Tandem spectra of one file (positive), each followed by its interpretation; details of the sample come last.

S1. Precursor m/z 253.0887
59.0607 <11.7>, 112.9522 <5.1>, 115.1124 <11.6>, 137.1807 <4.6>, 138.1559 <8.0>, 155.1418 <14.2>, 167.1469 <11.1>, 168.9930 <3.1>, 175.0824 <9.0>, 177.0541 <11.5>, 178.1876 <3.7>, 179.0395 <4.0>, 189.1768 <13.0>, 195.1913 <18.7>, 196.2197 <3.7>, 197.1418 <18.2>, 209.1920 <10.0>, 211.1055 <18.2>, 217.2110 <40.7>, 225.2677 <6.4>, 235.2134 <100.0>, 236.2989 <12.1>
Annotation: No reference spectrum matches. Formula: undetermined. Low-mass fragments fit 115.1124 C7H15O+. Eluted at 1.7 min.

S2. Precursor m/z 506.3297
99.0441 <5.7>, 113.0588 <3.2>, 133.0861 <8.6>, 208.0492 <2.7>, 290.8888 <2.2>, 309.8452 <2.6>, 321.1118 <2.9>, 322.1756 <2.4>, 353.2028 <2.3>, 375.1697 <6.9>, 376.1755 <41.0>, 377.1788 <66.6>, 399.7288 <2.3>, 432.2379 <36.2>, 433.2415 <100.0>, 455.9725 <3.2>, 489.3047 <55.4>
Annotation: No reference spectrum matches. Formula: undetermined. Mass differences fit NH3 to 489.3047. Low-mass fragments fit 133.0861 C6H13O3+, 99.0441 C5H7O2+. Eluted at 3.0 min.

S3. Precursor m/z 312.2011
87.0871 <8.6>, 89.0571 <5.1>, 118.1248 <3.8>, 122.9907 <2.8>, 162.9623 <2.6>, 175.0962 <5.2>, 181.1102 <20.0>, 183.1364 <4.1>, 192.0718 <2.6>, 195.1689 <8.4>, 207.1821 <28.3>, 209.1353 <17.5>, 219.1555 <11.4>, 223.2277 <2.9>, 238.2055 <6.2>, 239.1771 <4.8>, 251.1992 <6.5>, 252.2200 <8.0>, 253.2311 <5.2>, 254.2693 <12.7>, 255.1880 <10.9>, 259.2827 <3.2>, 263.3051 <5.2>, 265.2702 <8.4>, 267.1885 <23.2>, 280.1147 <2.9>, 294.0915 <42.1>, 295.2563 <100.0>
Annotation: Ion formula C13H30NO7+; adduct and structure open. A better scan would help confirm this. Much of the strong signal is not assigned to this ion. Eluted at 4.1 min.

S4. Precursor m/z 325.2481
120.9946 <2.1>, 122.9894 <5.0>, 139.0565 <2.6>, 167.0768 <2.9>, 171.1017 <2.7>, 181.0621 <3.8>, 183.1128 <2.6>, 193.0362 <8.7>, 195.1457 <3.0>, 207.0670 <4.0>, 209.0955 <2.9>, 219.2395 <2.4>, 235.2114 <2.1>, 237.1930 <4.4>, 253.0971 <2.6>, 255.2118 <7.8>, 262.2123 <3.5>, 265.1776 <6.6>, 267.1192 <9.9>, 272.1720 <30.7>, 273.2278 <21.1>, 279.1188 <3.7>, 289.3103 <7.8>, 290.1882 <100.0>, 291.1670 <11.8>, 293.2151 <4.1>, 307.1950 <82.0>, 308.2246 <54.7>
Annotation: Tentative composition C18H33N2O3+. A better scan would help confirm this. Much of the strong signal is not assigned to this ion. Eluted at 5.2 min.

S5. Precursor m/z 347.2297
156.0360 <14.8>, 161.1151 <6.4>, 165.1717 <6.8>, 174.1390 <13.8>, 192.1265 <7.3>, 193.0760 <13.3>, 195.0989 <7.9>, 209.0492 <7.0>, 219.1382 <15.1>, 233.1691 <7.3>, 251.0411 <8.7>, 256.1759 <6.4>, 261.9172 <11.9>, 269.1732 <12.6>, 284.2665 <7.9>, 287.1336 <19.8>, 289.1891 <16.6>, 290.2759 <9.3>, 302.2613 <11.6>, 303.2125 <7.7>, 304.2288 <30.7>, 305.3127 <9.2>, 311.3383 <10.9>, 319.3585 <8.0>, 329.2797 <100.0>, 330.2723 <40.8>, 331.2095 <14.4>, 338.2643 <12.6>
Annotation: Tentative composition C18H32N2NaO3+. This ion alone may not settle the call. Much of the strong signal is not assigned to this ion. Eluted at 5.3 min.

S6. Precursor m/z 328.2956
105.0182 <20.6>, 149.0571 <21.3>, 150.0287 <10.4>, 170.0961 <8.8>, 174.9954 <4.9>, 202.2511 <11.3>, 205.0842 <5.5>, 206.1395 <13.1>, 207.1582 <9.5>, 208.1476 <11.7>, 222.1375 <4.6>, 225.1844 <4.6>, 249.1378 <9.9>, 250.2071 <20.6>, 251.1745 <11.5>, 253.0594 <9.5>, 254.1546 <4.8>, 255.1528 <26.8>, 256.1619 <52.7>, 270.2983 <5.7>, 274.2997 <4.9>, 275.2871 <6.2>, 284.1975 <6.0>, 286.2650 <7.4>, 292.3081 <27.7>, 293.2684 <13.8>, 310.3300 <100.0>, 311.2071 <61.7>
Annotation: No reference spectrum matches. Formula: undetermined. Low-mass fragments fit 105.0182 C3H5O4+. Eluted at 9.9 min.

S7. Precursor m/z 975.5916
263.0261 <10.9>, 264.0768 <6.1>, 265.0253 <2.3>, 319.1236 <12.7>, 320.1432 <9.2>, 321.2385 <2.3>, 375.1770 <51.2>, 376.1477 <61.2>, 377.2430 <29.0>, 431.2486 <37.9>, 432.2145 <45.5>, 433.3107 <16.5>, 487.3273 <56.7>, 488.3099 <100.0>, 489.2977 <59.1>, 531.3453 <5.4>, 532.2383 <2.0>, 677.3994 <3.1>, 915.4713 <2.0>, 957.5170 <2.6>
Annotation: Tentative composition C58H87O8P2+. The selected precursor is its M+2 isotope peak. Eluted at 13.8 min.

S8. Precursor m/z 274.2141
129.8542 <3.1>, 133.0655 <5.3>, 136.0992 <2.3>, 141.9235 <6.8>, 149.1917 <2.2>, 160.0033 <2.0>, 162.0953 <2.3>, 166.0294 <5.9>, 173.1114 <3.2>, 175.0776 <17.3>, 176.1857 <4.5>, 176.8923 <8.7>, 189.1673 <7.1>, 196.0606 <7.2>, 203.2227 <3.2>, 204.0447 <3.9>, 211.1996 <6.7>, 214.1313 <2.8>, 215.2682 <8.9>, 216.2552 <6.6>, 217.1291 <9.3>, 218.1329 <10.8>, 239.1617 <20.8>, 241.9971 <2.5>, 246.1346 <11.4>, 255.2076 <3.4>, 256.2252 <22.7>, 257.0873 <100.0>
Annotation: Tentative composition C16H29NNaO+. This ion alone may not settle the call. Much of the strong signal is not assigned to this ion. Eluted at 18.9 min.

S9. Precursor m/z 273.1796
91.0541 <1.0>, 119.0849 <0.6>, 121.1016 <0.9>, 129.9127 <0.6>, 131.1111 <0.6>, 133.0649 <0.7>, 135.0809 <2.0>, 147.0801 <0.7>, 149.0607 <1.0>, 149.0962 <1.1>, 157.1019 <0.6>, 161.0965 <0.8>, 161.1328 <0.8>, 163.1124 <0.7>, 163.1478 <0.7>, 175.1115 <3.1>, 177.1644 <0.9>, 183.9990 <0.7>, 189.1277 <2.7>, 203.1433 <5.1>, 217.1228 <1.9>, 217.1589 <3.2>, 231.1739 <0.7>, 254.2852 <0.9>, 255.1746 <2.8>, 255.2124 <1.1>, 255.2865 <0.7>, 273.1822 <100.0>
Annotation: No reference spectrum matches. Formula: undetermined. Low-mass fragments fit 121.1016 C9H13+. Eluted at 19.0 min.

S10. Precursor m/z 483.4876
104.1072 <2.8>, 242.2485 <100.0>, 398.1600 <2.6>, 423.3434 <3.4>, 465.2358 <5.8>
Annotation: Tentative composition C30H63N2O2+. Eluted at 20.1 min.
Fragment ions: 242.2485 = C15H32NO+

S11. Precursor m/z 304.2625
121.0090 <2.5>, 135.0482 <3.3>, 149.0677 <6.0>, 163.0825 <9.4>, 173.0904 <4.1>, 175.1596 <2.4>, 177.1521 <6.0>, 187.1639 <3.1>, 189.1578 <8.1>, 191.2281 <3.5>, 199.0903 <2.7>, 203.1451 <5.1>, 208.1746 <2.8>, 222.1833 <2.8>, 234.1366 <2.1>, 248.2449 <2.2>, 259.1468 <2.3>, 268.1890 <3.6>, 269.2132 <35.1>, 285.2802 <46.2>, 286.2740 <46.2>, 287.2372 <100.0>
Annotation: Tentative composition C20H34NO+. Eluted at 20.2 min.

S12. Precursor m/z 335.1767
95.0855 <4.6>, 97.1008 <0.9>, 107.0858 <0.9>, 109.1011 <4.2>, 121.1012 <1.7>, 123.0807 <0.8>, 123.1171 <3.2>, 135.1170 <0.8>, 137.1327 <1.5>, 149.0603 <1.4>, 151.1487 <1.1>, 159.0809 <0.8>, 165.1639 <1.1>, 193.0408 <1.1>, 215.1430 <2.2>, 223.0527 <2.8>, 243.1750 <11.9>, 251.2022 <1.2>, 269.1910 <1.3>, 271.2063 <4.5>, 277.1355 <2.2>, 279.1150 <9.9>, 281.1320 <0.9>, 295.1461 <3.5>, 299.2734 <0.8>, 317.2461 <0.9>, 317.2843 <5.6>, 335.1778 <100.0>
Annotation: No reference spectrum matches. Formula: undetermined. Mass differences fit C4H8 to 279.1150. Low-mass fragments fit 165.1639 C12H21+, 151.1487 C11H19+, 137.1327 C10H17+, 135.1170 C10H15+, 123.1171 C9H15+, 123.0807 C8H11O+, 121.1012 C9H13+, 109.1011 C8H13+, 107.0858 C8H11+, 97.1008 C7H13+, 95.0855 C7H11+. Eluted at 21.0 min.

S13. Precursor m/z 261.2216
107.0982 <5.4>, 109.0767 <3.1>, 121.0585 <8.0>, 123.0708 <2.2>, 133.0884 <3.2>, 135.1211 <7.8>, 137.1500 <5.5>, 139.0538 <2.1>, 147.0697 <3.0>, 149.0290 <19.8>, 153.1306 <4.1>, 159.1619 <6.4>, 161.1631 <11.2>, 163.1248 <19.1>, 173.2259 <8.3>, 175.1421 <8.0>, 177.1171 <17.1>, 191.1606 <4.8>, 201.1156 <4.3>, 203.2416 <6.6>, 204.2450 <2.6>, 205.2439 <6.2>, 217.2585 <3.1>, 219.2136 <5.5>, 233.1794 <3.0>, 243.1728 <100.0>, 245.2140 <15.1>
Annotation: Ion formula C18H29O+; adduct and structure open. A better scan would help confirm this. Much of the strong signal is not assigned to this ion. Eluted at 21.7 min.

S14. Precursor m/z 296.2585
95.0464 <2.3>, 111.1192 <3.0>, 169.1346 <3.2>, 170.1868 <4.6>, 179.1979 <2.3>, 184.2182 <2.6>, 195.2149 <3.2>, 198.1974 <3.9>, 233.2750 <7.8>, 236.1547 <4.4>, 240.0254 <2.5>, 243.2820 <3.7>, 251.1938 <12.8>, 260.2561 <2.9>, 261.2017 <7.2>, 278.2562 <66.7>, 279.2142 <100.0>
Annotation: Ion formula C18H34NO2+; adduct and structure open. A better scan would help confirm this. Much of the strong signal is not assigned to this ion. Eluted at 21.8 min.

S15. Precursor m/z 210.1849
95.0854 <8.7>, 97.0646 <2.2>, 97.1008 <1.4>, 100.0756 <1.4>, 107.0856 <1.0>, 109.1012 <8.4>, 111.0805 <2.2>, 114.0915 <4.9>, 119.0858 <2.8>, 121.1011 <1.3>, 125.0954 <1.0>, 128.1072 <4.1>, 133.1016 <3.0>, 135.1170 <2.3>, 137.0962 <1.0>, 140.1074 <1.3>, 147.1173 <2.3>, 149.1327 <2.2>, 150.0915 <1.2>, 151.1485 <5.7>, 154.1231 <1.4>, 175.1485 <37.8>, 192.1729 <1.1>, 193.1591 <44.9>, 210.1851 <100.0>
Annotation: Tentatively the lipid FA 13:2 amide (C13H23NO, [M+H]+). Eluted at 22.4 min.
Fragment ions: 95.0854 = C7H11+; 97.0646 = C6H9O+; 109.1012 = C8H13+; 111.0805 = C7H11O+ (loss of C6H13N); 114.0915 = C6H12NO+ (loss of C7H12); 128.1072 = C7H14NO+ (loss of C6H10); 133.1016 = C10H13+ (loss of C3H11NO); 135.1170 = C10H15+ (loss of C3H9NO); 147.1173 = C11H15+ (loss of C2H9NO); 149.1327 = C11H17+ (loss of C2H7NO); 151.1485 = C11H19+ (loss of C2H5NO); 175.1485 = C13H19+ (loss of H2O + NH3); 193.1591 = C13H21O+ (loss of NH3); 210.1851 = precursor

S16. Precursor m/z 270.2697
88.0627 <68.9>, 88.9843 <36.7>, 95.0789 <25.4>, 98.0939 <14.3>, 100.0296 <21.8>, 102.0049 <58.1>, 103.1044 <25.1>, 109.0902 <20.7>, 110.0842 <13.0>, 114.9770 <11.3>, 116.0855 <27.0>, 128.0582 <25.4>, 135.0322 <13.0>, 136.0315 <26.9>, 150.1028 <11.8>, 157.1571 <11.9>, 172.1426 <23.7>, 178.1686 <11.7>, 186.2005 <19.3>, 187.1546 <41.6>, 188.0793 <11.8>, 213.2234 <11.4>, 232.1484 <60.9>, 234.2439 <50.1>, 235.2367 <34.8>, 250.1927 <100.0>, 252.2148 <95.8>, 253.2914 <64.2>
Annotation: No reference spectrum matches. Formula: undetermined. Eluted at 24.0 min.

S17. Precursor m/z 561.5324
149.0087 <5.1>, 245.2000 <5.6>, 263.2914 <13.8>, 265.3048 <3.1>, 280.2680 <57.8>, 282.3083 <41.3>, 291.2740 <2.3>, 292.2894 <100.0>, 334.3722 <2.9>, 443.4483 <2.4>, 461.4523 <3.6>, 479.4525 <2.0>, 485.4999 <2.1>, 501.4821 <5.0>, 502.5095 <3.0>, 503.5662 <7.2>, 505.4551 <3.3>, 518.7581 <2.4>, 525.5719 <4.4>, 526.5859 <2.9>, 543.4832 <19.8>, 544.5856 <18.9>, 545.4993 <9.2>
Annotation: Tentative composition C34H70N2NaO2+. This ion alone may not settle the call. Much of the strong signal is not assigned to this ion. Eluted at 26.2 min.

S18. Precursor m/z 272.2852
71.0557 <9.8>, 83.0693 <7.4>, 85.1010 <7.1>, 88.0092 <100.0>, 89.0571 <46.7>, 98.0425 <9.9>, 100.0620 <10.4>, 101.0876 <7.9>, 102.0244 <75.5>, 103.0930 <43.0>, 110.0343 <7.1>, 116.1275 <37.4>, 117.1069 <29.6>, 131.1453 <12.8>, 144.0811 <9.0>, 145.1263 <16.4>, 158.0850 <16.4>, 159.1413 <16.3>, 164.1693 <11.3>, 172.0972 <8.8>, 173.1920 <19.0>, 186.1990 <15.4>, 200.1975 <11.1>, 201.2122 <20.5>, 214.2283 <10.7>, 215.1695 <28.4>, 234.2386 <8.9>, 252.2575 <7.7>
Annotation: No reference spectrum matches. Formula: undetermined. Eluted at 26.4 min.

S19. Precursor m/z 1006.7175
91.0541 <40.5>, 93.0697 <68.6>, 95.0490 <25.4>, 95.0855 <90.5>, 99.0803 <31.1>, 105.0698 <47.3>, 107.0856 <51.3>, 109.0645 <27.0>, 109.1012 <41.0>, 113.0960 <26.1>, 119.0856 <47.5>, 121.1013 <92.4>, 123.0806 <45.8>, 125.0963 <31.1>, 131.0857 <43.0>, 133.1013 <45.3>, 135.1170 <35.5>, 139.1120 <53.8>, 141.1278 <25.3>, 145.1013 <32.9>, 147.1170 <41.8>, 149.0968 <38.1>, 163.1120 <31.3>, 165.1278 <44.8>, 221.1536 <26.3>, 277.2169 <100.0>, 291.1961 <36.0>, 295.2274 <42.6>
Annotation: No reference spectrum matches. Formula: undetermined. Low-mass fragments fit 165.1278 C11H17O+, 163.1120 C11H15O+, 149.0968 C10H13O+, 147.1170 C11H15+, 145.1013 C11H13+, 141.1278 C9H17O+, 139.1120 C9H15O+, 135.1170 C10H15+, 133.1013 C10H13+, 131.0857 C10H11+, 125.0963 C8H13O+, 123.0806 C8H11O+, 121.1013 C9H13+, 119.0856 C9H11+, 113.0960 C7H13O+, 109.1012 C8H13+, 107.0856 C8H11+, 105.0698 C8H9+, 99.0803 C6H11O+, 95.0855 C7H11+, 95.0490 C6H7O+, 93.0697 C7H9+, 91.0541 C7H7+. Eluted at 26.9 min.

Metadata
Source: Homo sapiens
Mass spectrometer: LTQ Orbitrap Velos
Study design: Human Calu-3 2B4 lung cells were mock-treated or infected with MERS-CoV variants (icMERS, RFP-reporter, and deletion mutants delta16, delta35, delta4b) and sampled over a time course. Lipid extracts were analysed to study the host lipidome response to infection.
Treatment: MERS-CoV delta4b mutant infection
Method: lipidomics, positive mode
Time: 12 hours
Material: Calu-3 2B4 cells
Data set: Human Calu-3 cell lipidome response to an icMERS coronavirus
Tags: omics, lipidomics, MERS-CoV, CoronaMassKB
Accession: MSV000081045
